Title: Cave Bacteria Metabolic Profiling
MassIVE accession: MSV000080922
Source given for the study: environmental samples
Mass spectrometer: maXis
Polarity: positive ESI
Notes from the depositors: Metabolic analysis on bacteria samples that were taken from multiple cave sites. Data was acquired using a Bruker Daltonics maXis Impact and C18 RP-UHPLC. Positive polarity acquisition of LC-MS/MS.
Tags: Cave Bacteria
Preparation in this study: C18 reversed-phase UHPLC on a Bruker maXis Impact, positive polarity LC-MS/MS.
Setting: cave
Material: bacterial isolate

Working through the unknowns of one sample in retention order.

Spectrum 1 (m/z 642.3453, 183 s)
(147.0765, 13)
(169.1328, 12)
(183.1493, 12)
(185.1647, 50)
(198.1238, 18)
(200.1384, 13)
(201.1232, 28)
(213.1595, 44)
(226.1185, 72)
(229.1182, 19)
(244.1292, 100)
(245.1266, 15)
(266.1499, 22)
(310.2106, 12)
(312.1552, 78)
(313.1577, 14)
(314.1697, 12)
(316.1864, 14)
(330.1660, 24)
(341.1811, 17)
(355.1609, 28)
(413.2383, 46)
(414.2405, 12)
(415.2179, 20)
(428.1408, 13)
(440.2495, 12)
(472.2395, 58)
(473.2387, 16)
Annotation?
Ion C28H48N7O10+, likely [M+H]+ of C28H47N7O10; structure open. Estimated probability 0.72.

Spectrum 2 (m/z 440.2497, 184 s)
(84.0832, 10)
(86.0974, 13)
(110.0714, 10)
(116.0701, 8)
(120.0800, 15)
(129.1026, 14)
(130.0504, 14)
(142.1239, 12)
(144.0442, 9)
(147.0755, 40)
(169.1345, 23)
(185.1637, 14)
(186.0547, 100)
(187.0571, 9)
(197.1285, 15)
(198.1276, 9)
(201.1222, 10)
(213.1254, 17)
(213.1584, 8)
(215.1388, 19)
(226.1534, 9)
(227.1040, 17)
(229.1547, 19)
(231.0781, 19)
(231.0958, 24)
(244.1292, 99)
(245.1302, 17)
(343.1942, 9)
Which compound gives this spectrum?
Ion C20H34N5O6+, likely [M+H]+ of C20H33N5O6; structure open. This scan alone may not settle the call. Estimated probability 0.71.

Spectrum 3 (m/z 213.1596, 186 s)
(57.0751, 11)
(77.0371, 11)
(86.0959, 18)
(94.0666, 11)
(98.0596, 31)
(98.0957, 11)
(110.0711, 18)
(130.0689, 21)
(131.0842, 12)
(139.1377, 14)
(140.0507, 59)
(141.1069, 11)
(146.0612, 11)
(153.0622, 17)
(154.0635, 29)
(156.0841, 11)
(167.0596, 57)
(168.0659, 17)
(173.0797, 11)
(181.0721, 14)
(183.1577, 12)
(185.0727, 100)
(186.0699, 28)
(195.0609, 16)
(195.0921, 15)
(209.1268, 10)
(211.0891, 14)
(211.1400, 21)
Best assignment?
The ion is C11H21N2O2+. This scan alone may not settle the call. Some main peaks are unassigned, so the spectrum may be mixed.

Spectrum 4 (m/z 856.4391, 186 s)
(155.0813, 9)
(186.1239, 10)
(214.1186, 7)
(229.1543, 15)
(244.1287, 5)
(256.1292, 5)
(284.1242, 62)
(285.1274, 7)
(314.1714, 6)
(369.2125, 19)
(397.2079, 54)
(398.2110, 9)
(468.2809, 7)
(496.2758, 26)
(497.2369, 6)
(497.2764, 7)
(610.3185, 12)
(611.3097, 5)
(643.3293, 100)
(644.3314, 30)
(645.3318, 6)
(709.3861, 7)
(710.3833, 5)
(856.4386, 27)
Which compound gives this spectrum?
Ion C37H62N9O14+, likely [M+H]+ of C37H61N9O14; structure open. Likely class: Carboxylic acids and derivatives. Estimated probability 0.84.
Possible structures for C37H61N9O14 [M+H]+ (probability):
  CCC(C)C(NC(=O)C(CCC(=O)O)NC(=O)CNC(=O)C1CCCN1C(=O)C(NC(=O)C(N)CC(N)=O)C(C)C)C(=O)NC(C(=O)NC(CCC(=O)O)C(=O)O)C(C)C (in silico), p=7%
  CC(C)CC(NC(=O)C(CCC(=O)O)NC(=O)CNC(=O)C1CCCN1C(=O)C(NC(=O)C(N)CC(N)=O)C(C)C)C(=O)NC(C(=O)NC(CCC(=O)O)C(=O)O)C(C)C (in silico), p=4%
  other, p=89%

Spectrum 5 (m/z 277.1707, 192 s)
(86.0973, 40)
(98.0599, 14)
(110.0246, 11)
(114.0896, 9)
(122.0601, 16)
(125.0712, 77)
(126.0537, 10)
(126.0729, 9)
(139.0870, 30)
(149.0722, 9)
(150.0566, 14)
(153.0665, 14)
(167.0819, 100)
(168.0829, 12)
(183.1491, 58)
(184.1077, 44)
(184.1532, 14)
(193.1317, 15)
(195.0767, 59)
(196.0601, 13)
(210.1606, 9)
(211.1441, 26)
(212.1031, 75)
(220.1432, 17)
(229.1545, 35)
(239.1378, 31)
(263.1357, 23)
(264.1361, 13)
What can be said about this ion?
Low-mass fragments fit 86.0973 C5H12N+. Possible markers: 86.0973 (leucine or isoleucine immonium). No confident formula. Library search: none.

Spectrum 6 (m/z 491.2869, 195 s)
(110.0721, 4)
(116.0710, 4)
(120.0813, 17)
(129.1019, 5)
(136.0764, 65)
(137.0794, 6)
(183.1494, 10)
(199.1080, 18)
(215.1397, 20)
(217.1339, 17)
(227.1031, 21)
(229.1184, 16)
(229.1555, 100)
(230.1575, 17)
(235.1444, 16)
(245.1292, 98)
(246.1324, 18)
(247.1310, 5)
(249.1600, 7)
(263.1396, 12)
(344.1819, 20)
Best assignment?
Tentative composition C25H39N4O6+. This scan alone may not settle the call. Estimated probability 0.72.

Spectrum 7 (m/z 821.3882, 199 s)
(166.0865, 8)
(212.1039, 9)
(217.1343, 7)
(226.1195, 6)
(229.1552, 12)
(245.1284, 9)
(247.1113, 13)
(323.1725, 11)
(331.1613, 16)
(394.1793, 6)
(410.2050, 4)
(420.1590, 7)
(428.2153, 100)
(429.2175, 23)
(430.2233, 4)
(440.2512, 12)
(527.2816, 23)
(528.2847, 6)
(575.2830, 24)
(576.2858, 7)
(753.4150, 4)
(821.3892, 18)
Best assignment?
Tentative composition C37H57N8O11S+. Estimated probability 0.65.

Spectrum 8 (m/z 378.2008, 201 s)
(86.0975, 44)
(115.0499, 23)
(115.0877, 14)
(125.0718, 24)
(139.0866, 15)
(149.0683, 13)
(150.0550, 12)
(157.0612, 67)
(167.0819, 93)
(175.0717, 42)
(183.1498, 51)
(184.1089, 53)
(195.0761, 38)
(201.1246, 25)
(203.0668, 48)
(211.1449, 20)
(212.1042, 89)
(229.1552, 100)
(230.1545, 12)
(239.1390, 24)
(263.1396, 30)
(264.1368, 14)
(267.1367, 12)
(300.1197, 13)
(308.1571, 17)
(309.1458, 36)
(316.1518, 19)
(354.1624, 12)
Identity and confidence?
Probably not a sample metabolite as such: magnesium adduct ion, MgC18H30N2O5+. Estimated probability 0.60.

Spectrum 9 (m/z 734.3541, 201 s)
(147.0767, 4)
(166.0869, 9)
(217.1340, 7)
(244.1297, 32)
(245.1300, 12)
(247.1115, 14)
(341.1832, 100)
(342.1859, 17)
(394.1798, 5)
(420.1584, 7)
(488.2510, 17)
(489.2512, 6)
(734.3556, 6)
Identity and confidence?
Tentative composition C34H52N7O9S+. Estimated probability 0.65.

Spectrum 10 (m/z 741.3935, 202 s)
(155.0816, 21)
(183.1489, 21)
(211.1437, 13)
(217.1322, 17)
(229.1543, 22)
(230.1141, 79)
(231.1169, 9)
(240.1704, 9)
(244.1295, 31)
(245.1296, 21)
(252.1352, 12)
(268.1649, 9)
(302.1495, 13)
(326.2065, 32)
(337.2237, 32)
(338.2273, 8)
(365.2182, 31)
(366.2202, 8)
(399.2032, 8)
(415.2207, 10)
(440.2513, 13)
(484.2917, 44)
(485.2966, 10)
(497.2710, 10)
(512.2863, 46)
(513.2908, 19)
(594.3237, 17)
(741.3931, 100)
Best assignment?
[M+H]+ of C36H52N8O9; a weak lead is CCC(C)C(NC(=O)C1CCCN1C(=O)CNC(=O)C1CCCN1C(=O)C(N)Cc1ccccc1)C(=O)N1CCCC1C(=O)NC(CC(N)=O)C(=O)O or something close to it. Estimated probability 0.52.
Possible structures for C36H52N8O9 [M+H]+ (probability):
  CCC(C)C(NC(=O)C1CCCN1C(=O)CNC(=O)C1CCCN1C(=O)C(N)Cc1ccccc1)C(=O)N1CCCC1C(=O)NC(CC(N)=O)C(=O)O, p=52%
  CC(C)CC(NC(=O)C1CCCN1C(=O)CNC(=O)C1CCCN1C(=O)C(N)Cc1ccccc1)C(=O)N1CCCC1C(=O)NC(CC(N)=O)C(=O)O (in silico), p=3%
  other, p=45%

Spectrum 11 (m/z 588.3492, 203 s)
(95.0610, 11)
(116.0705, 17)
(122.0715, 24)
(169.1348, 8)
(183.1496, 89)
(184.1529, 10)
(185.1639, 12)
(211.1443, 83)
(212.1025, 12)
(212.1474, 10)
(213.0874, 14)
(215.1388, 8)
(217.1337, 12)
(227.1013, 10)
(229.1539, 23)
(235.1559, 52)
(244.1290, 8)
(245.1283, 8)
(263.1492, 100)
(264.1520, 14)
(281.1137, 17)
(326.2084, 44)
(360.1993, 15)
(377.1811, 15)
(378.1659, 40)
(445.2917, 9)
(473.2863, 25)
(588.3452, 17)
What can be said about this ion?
Tentative composition C29H46N7O6+. This scan alone may not settle the call. Estimated probability 0.68.

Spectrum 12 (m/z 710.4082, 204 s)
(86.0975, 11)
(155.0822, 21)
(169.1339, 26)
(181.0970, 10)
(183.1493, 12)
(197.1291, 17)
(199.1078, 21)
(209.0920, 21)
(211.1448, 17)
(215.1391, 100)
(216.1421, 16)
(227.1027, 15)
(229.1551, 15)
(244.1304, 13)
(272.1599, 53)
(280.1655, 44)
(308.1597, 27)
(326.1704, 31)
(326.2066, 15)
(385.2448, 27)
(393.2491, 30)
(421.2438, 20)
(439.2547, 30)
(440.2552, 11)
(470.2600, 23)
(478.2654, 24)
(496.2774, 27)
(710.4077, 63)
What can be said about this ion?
[M+H]+ of C33H55N7O10; a weak lead is CC(C)CC(NC(=O)C(NC(=O)C1CCCN1C(=O)C(N)CCC(=O)O)C(C)C)C(=O)NCC(=O)N1CCCC1C(=O)NC(C(=O)O)C(C)C or something close to it. Likely class: Polypeptides. Estimated probability 0.64.
Possible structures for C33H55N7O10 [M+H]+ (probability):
  CC(C)CC(NC(=O)C(NC(=O)C1CCCN1C(=O)C(N)CCC(=O)O)C(C)C)C(=O)NCC(=O)N1CCCC1C(=O)NC(C(=O)O)C(C)C, p=64%
  other, p=36%

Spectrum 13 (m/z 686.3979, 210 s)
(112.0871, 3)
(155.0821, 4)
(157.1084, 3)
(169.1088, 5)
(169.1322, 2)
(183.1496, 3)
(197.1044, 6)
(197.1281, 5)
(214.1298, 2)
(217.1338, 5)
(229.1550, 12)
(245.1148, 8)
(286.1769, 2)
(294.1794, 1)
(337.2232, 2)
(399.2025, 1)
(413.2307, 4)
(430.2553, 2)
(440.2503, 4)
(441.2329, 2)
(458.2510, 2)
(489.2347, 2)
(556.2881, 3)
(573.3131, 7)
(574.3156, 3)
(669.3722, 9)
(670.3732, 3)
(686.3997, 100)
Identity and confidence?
Mass differences fit NH3 to 669.3722. [M+H]+ of C33H51N9O7; a weak lead is CCC(C)C(NC(=O)C1CCCN1C(=O)C(Cc1ccccc1)NC(=O)C1CCCN1C(=O)CNC(=O)C(N)CCCNC(=N)N)C(=O)O or something close to it. Estimated probability 0.60.
Possible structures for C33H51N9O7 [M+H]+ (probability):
  CCC(C)C(NC(=O)C1CCCN1C(=O)C(Cc1ccccc1)NC(=O)C1CCCN1C(=O)CNC(=O)C(N)CCCNC(=N)N)C(=O)O, p=60%
  CC(C)CC(NC(=O)C1CCCN1C(=O)C(Cc1ccccc1)NC(=O)C1CCCN1C(=O)CNC(=O)C(N)CCCNC(=N)N)C(=O)O (in silico), p=3%
  other, p=37%

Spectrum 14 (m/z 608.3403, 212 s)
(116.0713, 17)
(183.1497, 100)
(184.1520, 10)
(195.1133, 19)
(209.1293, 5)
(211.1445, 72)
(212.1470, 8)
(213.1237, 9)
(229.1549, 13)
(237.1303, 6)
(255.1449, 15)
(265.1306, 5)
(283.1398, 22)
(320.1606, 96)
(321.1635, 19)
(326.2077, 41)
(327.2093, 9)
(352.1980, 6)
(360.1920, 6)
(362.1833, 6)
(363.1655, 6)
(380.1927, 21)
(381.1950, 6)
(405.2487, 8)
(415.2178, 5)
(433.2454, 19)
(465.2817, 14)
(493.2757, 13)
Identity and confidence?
Ion C28H46N7O8+, likely [M+H]+ of C28H45N7O8; structure open. Estimated probability 0.86.

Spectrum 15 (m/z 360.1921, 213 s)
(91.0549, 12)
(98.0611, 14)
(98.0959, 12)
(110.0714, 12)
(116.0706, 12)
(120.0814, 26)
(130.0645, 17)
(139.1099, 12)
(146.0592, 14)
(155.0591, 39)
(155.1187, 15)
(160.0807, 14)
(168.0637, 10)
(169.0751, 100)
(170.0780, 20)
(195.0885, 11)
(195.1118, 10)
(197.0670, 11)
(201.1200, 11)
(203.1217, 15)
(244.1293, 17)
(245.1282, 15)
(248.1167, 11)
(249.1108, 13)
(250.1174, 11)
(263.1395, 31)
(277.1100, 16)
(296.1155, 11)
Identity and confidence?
Low-mass fragments fit 116.0706 C5H10NO2+, 98.0959 C6H12N+. No confident formula. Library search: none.

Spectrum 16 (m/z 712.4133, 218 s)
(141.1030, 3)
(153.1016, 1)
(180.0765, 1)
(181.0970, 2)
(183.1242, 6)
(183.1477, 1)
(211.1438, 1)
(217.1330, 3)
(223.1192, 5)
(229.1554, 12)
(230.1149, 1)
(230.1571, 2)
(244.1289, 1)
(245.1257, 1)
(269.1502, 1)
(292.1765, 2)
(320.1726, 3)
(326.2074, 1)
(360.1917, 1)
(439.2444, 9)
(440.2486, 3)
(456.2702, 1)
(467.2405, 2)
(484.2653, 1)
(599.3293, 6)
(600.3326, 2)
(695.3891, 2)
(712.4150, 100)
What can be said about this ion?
Mass differences fit NH3 to 695.3891. Tentative composition C35H54N9O7+. Estimated probability 0.64.

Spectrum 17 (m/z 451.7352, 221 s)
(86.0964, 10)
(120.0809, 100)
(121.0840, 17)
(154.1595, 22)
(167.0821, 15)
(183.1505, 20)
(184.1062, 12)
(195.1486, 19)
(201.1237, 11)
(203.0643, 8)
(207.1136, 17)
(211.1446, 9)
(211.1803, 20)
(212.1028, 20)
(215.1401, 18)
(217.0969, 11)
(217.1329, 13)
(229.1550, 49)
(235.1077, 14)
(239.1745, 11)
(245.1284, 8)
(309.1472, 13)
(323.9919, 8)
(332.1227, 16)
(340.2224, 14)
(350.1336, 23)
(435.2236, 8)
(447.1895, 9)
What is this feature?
Low-mass fragments fit 154.1595 C10H20N+, 86.0964 C5H12N+. No confident formula. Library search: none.

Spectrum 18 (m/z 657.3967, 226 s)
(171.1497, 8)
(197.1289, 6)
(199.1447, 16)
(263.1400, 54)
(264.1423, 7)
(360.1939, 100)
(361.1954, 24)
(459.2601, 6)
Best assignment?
[M+H]+ of C34H52N6O7; probably CC(C)C(N)C(=O)NC(C(=O)NC(C(=O)N1CCCC1C(=O)N1CCCC1C(=O)NC(Cc1ccccc1)C(=O)O)C(C)C)C(C)C or a near isomer. Estimated probability 0.72.
Possible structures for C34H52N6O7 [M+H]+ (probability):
  CC(C)C(N)C(=O)NC(C(=O)NC(C(=O)N1CCCC1C(=O)N1CCCC1C(=O)NC(Cc1ccccc1)C(=O)O)C(C)C)C(C)C, p=72%
  other, p=28%

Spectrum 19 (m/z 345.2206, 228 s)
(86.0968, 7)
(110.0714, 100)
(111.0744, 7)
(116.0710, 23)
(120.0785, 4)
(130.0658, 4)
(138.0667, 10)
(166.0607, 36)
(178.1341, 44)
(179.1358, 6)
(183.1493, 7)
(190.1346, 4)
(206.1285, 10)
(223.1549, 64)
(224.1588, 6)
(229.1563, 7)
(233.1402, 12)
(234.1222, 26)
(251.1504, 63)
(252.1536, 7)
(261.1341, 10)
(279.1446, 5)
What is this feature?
Probably not a sample metabolite as such: magnesium adduct ion, MgC13H34N2O5Na+. Estimated probability 0.51.
